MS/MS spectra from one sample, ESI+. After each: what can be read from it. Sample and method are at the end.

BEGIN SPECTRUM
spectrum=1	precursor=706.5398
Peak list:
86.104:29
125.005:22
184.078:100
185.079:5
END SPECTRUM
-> Likely formula C38H76NO8P ([M+H]+, ion C38H77NO8P+). Likely class: Glycerophospholipids. A better scan would help confirm this. RT = 5.4 min

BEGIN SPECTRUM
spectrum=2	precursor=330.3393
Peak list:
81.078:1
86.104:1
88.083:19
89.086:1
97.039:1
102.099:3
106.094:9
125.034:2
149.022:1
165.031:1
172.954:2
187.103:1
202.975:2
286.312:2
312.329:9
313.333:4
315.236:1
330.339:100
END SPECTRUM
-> Neutral losses: H2O to 312.329. Formula: undetermined. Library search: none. RT = 2.9 min

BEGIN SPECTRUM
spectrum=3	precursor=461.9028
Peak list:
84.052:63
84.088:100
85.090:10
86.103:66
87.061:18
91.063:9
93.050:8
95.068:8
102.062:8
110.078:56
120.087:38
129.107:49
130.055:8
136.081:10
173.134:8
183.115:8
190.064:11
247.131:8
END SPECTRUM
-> Formula: undetermined. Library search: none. RT = 2.3 min

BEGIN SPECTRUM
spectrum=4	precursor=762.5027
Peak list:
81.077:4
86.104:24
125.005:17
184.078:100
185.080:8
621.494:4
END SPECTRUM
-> Best ion formula, uncertain: C41H74NNaO8P+. Likely class: Glycerophospholipids. Another ion of the same compound would help confirm this. RT = 5.1 min

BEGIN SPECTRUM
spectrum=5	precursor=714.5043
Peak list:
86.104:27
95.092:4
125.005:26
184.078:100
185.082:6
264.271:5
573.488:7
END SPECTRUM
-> Ion formula C39H73NO8P+; adduct and structure open. Likely class: Glycerophospholipids. A better scan would help confirm this. RT = 5.2 min

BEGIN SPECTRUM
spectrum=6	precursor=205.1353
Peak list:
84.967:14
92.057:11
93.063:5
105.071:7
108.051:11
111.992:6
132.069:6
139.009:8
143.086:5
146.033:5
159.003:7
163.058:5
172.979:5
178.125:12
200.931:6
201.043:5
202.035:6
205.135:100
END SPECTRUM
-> Neutral losses: HCN to 178.125. Formula: undetermined. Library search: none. RT = 2.5 min

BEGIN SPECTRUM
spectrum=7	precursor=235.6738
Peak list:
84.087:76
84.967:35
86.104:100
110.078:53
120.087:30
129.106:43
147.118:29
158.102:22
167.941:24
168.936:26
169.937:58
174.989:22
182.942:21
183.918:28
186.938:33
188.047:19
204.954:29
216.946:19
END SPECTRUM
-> Formula: undetermined. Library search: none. RT = 2.2 min

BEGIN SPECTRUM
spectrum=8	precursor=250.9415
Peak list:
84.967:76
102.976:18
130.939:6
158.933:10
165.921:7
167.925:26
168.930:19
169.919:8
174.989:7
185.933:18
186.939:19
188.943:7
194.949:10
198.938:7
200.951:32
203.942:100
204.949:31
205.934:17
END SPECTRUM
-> Likely inorganic or metal-containing ion. RT = 9.1 min

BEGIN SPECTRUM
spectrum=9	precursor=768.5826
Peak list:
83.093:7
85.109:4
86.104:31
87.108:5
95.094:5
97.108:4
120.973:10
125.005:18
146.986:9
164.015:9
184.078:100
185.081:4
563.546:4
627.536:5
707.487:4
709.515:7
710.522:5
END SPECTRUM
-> A weak lead: PC O-36:4, C44H82NO7P, [M+H]+. A better scan would help confirm this. RT = 8.7 min

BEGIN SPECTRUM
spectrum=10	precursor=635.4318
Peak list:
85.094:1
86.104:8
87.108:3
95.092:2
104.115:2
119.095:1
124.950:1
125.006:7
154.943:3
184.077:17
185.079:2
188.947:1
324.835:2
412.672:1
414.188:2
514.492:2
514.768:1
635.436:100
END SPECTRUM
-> Formula: undetermined. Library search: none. RT = 3.2 min

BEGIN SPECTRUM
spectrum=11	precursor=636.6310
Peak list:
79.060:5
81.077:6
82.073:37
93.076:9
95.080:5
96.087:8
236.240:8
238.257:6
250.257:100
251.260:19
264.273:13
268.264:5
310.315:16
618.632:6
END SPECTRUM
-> Ion formula C41H82NO3+; adduct and structure open. A better scan would help confirm this. Much of the strong signal is not assigned to this ion. RT = 7.4 min

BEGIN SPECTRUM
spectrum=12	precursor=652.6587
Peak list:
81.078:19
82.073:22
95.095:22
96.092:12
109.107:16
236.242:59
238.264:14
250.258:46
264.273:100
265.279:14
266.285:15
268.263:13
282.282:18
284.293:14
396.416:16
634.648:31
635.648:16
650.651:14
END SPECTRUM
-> Neutral losses: H2O to 634.648. Best ion formula, uncertain: C42H86NO3+. Much of the strong signal is not assigned to this ion. RT = 8.2 min

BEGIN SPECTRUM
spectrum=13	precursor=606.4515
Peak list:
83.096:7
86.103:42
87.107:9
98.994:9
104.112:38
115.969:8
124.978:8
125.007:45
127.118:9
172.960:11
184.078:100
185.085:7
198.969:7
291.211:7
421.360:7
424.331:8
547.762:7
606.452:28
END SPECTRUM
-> Likely the lipid LPC 24:1 (C32H64NO7P, [M+H]+). RT = 4.1 min

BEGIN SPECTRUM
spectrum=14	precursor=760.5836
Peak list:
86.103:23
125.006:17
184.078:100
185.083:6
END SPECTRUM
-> Likely formula C42H82NO8P ([M+H]+, ion C42H83NO8P+). Likely class: Glycerophospholipids. A better scan would help confirm this. RT = 7.4 min

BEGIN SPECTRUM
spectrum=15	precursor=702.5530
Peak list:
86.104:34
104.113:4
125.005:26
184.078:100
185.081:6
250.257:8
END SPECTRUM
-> Likely formula C39H75NO9 ([M+H]+, ion C39H76NO9+). RT = 4.8 min

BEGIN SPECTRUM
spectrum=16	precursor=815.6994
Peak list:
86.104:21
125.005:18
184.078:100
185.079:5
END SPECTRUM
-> Likely the lipid SM 42:1;O2 (C47H95N2O6P, [M+H]+). RT = 4.1 min

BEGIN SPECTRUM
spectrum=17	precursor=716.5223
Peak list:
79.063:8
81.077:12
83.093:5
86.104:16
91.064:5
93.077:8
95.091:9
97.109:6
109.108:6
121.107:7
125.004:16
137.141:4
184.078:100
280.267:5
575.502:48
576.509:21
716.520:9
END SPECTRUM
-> Neutral losses: C2H8NO4P to 575.502. Ion formula C39H75NO8P+; adduct and structure open. Likely class: Glycerophospholipids. A better scan would help confirm this. RT = 5.6 min

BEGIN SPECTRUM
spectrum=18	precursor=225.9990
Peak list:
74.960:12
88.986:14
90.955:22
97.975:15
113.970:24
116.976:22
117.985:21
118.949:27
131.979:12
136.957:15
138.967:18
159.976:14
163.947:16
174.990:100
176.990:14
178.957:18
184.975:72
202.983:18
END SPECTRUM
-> Formula candidates: C9H8NO2S2+ (score 0.44, explains 47%). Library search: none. RT = 9.9 min

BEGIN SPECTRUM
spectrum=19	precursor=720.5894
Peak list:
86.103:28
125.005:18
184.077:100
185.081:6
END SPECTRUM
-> Likely the lipid PC O-32:0 (C40H82NO7P, [M+H]+). A better scan would help confirm this. RT = 8.8 min

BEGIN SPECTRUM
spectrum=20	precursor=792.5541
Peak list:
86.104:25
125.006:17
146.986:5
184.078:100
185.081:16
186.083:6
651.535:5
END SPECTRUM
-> Fragments: 184.078 C12H10NO+, 146.986 C4H4O4P+. Best ion formula, uncertain: C45H79NO8P+. RT = 6.6 min

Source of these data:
Species: Mus musculus
Instrument: impact
Material: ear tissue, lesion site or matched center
Extract: organic (dichloromethane:methanol 3:1)
Time: 8 weeks post-infection
Treatment: uninfected control
Study: Leishmania major ear infection Apr 2017
Tags: cutaneous leishmaniasis, ear
Accession: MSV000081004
